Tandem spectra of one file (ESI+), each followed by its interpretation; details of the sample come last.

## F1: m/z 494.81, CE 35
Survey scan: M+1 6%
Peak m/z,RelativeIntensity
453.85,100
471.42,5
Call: Likely inorganic or metal-containing ion. (p = 0.65). Observed at 6306 s.

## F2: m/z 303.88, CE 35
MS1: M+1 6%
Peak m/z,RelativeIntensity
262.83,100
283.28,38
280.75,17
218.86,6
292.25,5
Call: Likely inorganic or metal-containing ion. (p = 0.65). Observed at 6307 s.

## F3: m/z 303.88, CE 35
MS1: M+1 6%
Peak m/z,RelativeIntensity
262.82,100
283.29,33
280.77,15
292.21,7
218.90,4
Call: Likely inorganic or metal-containing ion. (p = 0.65). Observed at 6308 s.

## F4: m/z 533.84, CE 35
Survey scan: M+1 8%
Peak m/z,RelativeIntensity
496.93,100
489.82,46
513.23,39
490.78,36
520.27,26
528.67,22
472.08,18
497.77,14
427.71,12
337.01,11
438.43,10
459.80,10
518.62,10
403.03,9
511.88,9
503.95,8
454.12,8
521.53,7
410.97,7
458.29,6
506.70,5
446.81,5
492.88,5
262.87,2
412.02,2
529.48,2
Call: Likely inorganic or metal-containing ion. (p = 0.65). Observed at 6308 s.

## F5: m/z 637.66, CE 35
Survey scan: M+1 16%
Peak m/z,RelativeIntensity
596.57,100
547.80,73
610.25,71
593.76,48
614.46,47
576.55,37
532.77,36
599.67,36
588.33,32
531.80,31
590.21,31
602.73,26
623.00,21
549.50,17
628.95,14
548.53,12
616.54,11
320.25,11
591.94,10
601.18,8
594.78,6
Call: Likely inorganic or metal-containing ion. (p = 0.65). Observed at 6309 s.

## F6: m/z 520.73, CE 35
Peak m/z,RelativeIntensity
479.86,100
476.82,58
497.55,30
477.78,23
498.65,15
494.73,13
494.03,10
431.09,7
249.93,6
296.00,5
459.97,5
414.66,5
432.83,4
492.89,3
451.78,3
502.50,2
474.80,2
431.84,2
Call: Likely inorganic or metal-containing ion. (p = 0.65) The spectrum may be mixed. Observed at 6311 s.

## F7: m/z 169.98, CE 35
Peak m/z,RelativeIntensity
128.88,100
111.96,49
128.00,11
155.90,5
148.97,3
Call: Likely inorganic or metal-containing ion. (p = 0.65) The spectrum may be mixed. Observed at 6313 s.

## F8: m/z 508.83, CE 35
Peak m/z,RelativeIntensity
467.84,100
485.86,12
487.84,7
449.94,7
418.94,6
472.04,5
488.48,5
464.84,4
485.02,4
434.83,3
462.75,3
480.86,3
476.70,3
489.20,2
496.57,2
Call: Likely inorganic or metal-containing ion. (p = 0.65). Observed at 6313 s.

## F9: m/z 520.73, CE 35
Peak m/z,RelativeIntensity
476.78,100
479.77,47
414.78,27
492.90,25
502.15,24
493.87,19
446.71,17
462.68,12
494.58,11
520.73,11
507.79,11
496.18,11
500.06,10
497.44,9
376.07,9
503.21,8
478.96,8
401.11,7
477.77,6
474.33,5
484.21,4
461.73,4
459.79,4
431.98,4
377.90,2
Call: Likely inorganic or metal-containing ion. (p = 0.65) The spectrum may be mixed. Observed at 6314 s.

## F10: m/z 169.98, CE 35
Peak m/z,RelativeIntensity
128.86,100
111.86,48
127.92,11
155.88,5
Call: Likely inorganic or metal-containing ion. (p = 0.65). Observed at 6315 s.

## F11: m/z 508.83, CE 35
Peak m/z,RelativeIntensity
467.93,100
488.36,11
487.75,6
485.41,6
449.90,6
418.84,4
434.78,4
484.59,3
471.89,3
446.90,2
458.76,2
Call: Likely inorganic or metal-containing ion. (p = 0.65). Observed at 6315 s.

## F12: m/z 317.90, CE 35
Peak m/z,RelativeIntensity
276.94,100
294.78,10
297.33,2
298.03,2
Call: Likely inorganic or metal-containing ion. (p = 0.65). Observed at 6316 s.

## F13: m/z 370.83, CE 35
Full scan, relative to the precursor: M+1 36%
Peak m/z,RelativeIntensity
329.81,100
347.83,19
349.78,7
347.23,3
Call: Likely inorganic or metal-containing ion. (p = 0.65). Observed at 6316 s.

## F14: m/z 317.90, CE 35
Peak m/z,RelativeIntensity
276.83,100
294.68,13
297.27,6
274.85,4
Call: Likely inorganic or metal-containing ion. (p = 0.65). Observed at 6317 s.

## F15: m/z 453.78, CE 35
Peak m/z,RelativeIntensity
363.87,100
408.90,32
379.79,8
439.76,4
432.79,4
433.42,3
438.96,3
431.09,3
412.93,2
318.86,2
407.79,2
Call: Likely inorganic or metal-containing ion. (p = 0.65). Observed at 6317 s.

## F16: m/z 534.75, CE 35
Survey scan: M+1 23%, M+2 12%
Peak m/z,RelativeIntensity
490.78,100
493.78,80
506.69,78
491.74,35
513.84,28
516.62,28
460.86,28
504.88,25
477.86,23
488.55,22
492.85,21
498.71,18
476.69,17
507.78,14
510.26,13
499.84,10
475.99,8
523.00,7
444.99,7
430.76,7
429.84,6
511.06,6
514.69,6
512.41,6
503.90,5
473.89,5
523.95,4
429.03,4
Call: Likely inorganic or metal-containing ion. (p = 0.65). Observed at 6318 s.

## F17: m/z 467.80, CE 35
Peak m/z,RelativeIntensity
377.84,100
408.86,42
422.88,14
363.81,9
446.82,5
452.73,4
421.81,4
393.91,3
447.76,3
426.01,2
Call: Likely inorganic or metal-containing ion. (p = 0.65). Observed at 6318 s.

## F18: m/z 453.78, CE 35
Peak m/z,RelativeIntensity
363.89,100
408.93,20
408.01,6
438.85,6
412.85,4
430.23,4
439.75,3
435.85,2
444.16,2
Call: Likely inorganic or metal-containing ion. (p = 0.65). Observed at 6319 s.

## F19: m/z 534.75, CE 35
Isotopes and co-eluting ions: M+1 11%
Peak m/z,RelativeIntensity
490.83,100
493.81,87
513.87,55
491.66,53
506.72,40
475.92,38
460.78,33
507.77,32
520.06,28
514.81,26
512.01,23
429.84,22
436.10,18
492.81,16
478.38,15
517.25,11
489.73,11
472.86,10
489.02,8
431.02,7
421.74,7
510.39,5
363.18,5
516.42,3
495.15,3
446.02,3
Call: Likely inorganic or metal-containing ion. (p = 0.65). Observed at 6320 s.

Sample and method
Instrument: LTQ-FT (Thermo Fisher Scientific)
Sample metadata: a blank or control run
Dataset: Untargeted metabolome analysis of foods using LC-MS (1)
